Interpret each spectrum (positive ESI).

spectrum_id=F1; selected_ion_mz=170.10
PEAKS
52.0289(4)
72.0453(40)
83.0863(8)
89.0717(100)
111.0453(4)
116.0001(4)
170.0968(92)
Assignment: By mass alone: 89.0717 C3H9N2O+, 83.0863 C6H11+. Retention time: 1302 s.

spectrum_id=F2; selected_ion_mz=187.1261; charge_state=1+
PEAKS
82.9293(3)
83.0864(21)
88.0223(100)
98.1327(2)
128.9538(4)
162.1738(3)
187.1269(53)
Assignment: By mass alone: 83.0864 C6H11+. Retention time: 1299 s.

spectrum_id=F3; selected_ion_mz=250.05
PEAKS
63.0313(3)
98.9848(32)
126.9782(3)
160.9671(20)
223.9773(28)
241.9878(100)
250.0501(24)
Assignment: Reads as inorganic or metal-containing ion. Confidence 0.80. Retention time: 1317 s.

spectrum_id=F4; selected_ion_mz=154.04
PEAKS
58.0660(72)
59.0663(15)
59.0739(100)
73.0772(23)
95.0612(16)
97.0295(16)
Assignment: By mass alone: 97.0295 C5H5O2+, 73.0772 C3H9N2+. Retention time: 1330 s.

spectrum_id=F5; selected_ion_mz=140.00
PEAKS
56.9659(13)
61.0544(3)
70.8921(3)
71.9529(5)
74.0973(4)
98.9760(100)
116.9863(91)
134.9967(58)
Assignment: Reads as inorganic or metal-containing ion. Confidence 0.80. Retention time: 1316 s.

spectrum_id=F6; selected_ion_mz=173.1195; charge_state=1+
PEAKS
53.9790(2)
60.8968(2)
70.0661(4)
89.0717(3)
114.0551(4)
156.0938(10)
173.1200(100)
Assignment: No confident match or formula. Retention time: 1303 s.

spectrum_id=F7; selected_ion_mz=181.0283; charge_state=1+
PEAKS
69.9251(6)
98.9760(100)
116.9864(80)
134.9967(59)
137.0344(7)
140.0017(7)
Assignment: Probably not a sample metabolite as such: calcium adduct ion, CaC9H10Na+. Confidence 0.95. Retention time: 1294 s.

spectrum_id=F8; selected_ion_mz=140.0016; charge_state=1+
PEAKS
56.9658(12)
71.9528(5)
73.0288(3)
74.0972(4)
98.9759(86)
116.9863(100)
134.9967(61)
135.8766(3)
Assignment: Reads as inorganic or metal-containing ion. Confidence 0.80. Retention time: 1304 s.

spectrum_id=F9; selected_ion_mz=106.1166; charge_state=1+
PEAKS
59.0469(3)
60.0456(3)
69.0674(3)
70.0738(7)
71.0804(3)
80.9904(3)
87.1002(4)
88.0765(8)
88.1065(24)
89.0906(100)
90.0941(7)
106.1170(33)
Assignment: Not annotated. Retention time: 1312 s.

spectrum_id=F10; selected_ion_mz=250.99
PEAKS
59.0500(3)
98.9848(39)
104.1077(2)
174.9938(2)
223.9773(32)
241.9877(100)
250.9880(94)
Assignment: Reads as inorganic or metal-containing ion. Confidence 0.80. Retention time: 1294 s.

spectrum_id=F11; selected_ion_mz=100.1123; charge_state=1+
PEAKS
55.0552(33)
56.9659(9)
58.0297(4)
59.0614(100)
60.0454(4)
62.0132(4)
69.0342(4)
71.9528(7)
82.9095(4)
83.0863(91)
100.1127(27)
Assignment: By mass alone: 83.0863 C6H11+, 55.0552 C4H7+. Retention time: 1309 s.

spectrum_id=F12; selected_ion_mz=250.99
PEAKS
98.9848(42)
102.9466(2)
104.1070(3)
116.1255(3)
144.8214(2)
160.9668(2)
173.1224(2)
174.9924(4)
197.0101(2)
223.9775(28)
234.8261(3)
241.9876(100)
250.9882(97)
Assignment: Reads as inorganic or metal-containing ion. Confidence 0.80. Retention time: 1316 s.

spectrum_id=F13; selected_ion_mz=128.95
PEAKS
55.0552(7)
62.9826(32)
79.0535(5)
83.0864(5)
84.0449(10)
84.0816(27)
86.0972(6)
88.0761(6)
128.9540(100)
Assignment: No annotation. Retention time: 1304 s.

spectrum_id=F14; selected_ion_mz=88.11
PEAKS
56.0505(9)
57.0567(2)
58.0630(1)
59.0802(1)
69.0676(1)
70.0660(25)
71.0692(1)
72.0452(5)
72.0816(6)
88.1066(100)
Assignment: Unknown. Retention time: 1308 s.

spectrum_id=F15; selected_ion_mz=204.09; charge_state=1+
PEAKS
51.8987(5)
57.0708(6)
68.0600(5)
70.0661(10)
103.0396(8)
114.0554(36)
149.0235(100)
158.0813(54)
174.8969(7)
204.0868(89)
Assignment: By mass alone: 70.0661 C4H8N+, 57.0708 C4H9+. Retention time: 1302 s.

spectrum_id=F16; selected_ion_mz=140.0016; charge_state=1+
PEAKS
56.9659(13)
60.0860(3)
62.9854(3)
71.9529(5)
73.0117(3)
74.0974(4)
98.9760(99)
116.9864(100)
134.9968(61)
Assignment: Reads as inorganic or metal-containing ion. Confidence 0.80. Retention time: 1327 s.

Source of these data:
Organism or sample type: Mesorhizobium_sp
MS platform: Q Exactive
Preparation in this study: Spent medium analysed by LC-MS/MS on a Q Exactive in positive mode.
Sample metadata: material: spent medium; treatment: bacterial isolate incubation in plant exudates; strain: URHA0056; method: Q Exactive, positive mode, LC-MS/MS
Data set: Avena isolates exudates uptake
Keywords: Avena, isolates, exudates, uptake
Accession: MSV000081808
